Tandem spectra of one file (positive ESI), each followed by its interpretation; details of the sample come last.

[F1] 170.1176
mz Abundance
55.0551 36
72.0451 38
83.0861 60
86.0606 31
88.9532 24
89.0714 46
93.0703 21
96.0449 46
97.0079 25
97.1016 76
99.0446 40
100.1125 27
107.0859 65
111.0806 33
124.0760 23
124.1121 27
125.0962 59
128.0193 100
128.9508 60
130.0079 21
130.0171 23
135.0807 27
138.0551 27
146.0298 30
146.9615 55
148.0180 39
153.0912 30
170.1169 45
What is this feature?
The ion is C9H16NO2+. tR 98 s.
Peak formulas, by exact mass: 55.0551: C4H7+ | 72.0451: C3H6NO+ loss of C6H10O | 83.0861: C6H11+ loss of C3H5NO2 | 86.0606: C4H8NO+ loss of C5H8O | 93.0703: C7H9+ loss of C2H7NO2 | 96.0449: C5H6NO+ loss of C4H10O | 97.1016: C7H13+ loss of C2H3NO2 | 99.0446: C5H7O2+ loss of C4H9N | 100.1125: C6H14N+ loss of C3H2O2 | 107.0859: C8H11+ loss of CH5NO2 | 111.0806: C7H11O+ loss of C2H5NO | 124.0760: C7H10NO+ loss of C2H6O | 124.1121: C8H14N+ loss of CH2O2 | 125.0962: C8H13O+ loss of CH3NO | 135.0807: C9H11O+ loss of H2O + NH3 | 153.0912: C9H13O2+ loss of NH3 | 170.1169: precursor

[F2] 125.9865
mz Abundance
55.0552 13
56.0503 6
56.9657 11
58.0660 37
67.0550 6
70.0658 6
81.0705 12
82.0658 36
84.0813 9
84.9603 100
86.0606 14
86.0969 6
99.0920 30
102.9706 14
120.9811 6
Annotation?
No confident formula. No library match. tR 98 s.

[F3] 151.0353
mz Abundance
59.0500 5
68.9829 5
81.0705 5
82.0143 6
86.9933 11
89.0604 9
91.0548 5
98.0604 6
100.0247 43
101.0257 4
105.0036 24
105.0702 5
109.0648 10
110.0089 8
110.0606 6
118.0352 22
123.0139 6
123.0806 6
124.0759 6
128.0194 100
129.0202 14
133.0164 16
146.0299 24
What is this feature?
Reads as magnesium adduct ion (MgC5H7N2O2+). tR 98 s.

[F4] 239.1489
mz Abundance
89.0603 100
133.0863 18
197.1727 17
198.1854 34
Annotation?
[M+H]+ of C10H22O6; best candidate, uncertain: pentaethylene glycol, OCCOCCOCCOCCOCCO. tR 99 s.
Peak formulas, by exact mass: 89.0603: C4H9O2+ | 133.0863: C6H13O3+
Chance of each structure for C10H22O6 [M+H]+: 0.57 pentaethylene glycol, OCCOCCOCCOCCOCCO | 0.43 something else

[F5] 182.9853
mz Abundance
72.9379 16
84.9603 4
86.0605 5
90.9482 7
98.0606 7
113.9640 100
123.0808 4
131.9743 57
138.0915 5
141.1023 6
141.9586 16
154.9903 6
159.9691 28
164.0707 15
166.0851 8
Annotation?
Reads as inorganic or metal-containing ion. tR 102 s.

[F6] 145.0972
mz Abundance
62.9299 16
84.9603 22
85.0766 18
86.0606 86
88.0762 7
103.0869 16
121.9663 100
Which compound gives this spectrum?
The ion is C6H13N2O2+. May be an in-source fragment. Some main peaks are unassigned, so the spectrum may be mixed. tR 103 s.

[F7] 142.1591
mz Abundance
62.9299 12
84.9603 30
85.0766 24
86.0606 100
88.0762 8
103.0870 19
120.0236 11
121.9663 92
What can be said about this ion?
The ion is C9H20N+. A better scan would help confirm this. Some main peaks are unassigned, so the spectrum may be mixed. tR 104 s.

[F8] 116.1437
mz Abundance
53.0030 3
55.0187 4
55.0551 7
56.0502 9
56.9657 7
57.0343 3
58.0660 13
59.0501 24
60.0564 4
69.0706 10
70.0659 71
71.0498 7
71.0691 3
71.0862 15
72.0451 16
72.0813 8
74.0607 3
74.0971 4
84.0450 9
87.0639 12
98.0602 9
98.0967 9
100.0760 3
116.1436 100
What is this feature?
Best ion formula, uncertain: C7H18N+. This spectrum alone may not be enough to confirm it. tR 104 s.

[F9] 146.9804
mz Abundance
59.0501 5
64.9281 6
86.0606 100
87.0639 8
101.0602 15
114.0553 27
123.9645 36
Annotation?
Reads as inorganic or metal-containing ion. A better scan would help confirm this. tR 107 s.

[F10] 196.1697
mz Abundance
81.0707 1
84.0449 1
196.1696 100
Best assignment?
The ion is C12H22NO+. tR 109 s.
Peak formulas, by exact mass: 81.0707: C6H9+ | 84.0449: C4H6NO+ | 196.1696: precursor
Chance of each structure for C12H21NO [M+H]+: 0.07 N-prop-2-ynylnonanamide, C#CCNC(=O)CCCCCCCC | 0.03 CCCCCC=CCC1CCC(=O)N1 (in silico) | 0.90 something else

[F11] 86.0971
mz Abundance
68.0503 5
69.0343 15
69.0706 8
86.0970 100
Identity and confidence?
Best ion formula, uncertain: C5H12N+. tR 111 s.

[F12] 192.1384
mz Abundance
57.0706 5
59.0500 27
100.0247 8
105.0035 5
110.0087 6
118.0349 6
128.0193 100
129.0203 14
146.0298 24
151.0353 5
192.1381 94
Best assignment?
Best ion formula, uncertain: C12H18NO+. This spectrum alone may not be enough to confirm it. Some main peaks are unassigned, so the spectrum may be mixed. tR 112 s.

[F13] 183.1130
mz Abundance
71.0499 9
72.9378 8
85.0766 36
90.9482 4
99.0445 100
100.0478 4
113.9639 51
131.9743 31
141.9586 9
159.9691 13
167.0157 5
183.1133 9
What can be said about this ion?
Best ion formula, uncertain: C9H15N2O2+. tR 113 s.
Peak formulas, by exact mass: 71.0499: C4H7O+ | 85.0766: C4H9N2+ loss of C5H6O2 | 99.0445: C5H7O2+ loss of C4H8N2 | 183.1133: precursor

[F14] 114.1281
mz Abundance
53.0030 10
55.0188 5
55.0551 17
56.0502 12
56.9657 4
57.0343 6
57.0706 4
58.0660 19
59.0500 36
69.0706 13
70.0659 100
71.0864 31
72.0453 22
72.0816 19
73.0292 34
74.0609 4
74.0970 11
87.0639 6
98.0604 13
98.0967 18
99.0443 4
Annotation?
Mass differences fit C3H6 to 72.0816, C2H7N to 69.0706, C4H8 to 58.0660, C3H9N to 55.0551. Small ions: 98.0967 C6H12N+. No confident formula. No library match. tR 114 s.

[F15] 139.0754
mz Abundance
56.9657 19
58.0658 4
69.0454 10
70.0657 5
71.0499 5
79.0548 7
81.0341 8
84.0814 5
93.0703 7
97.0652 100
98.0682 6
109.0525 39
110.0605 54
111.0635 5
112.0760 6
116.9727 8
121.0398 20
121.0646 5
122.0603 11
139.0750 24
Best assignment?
Ion C8H11O2+, likely [M+H]+ of C8H10O2; structure open. tR 115 s.

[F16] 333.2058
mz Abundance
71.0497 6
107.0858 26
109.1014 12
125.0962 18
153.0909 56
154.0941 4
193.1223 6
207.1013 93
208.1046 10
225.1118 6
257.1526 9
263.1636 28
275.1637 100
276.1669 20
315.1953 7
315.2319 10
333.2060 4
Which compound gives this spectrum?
Tentatively Cannabichromanon, CCCCCc1cc(O)c2c(c1)OC(C)(C)C(CCC(C)=O)C2=O or a related isomer (C20H28O4, [M+H]+). Class: Benzopyrans. tR 116 s.
Peak formulas, by exact mass: 71.0497: C4H7O+ | 107.0858: C8H11+ | 109.1014: C8H13+ | 125.0962: C8H13O+ | 153.0909: C9H13O2+ | 193.1223: C12H17O2+ | 207.1013: C12H15O3+ | 225.1118: C12H17O4+ | 263.1636: C16H23O3+ loss of C4H6O | 275.1637: C17H23O3+ loss of C3H6O | 315.1953: C20H27O3+ loss of H2O | 333.2060: precursor
Chance of each structure for C20H28O4 [M+H]+: 0.47 Cannabichromanon, CCCCCc1cc(O)c2c(c1)OC(C)(C)C(CCC(C)=O)C2=O | 0.53 something else

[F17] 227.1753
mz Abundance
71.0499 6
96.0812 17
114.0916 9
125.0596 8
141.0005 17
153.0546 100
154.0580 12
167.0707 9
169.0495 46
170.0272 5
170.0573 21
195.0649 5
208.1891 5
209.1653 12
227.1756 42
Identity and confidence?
Best ion formula, uncertain: C12H23N2O2+. Another ion of the same compound would help confirm this. Some main peaks are unassigned, so the spectrum may be mixed. tR 116 s.

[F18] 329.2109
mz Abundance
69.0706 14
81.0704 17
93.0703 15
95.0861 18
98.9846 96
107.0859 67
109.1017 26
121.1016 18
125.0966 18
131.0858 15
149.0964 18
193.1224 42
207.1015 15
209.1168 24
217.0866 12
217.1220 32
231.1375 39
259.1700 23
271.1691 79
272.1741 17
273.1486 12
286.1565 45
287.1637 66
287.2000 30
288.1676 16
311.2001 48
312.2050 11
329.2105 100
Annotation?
Ion C21H29O3+, likely [M+H]+ of C21H28O3; structure open. Class: Benzopyrans. tR 118 s.
Peak formulas, by exact mass: 69.0706: C5H9+ | 81.0704: C6H9+ | 93.0703: C7H9+ | 95.0861: C7H11+ | 107.0859: C8H11+ | 109.1017: C8H13+ | 121.1016: C9H13+ | 125.0966: C8H13O+ | 131.0858: C10H11+ | 149.0964: C10H13O+ | 193.1224: C12H17O2+ | 207.1015: C12H15O3+ | 209.1168: C12H17O3+ | 217.0866: C13H13O3+ | 217.1220: C14H17O2+ | 231.1375: C15H19O2+ loss of C6H10O | 259.1700: C17H23O2+ loss of C4H6O | 271.1691: C18H23O2+ loss of C3H6O | 273.1486: C17H21O3+ loss of C4H8 | 286.1565: C18H22O3+• | 287.1637: C18H23O3+ loss of C3H6 | 287.2000: C19H27O2+ loss of C2H2O | 311.2001: C21H27O2+ loss of H2O | 329.2105: precursor
Chance of each structure for C21H28O3 [M+H]+: 0.08 CCCCCc1cc(O)c2c(c1)OC(C)(C)C1=C2C(=O)C(C)CC1 | 0.08 CCCCCc1cc(O)c2c(c1)OC(C)(C)C1=C2CC(C)CC1=O | 0.84 something else

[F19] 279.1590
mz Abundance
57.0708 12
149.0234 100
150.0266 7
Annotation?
Ion C16H23O4+, likely [M+H]+ of C16H22O4; structure open. Class: Benzene and substituted derivatives. tR 118 s.
Peak formulas, by exact mass: 57.0708: C4H9+ | 149.0234: C8H5O3+
Chance of each structure for C16H22O4 [M+H]+: 0.30 Dibutyl phthalate, CCCCOC(=O)c1ccccc1C(=O)OCCCC | 0.11 Diisobutyl phthalate, CC(C)COC(=O)c1ccccc1C(=O)OCC(C)C | 0.59 something else

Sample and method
Source given for the study: Water
Material: drinking water passive sampler extract
Method: in-house method, reversed-phase LC-HRMS
Repository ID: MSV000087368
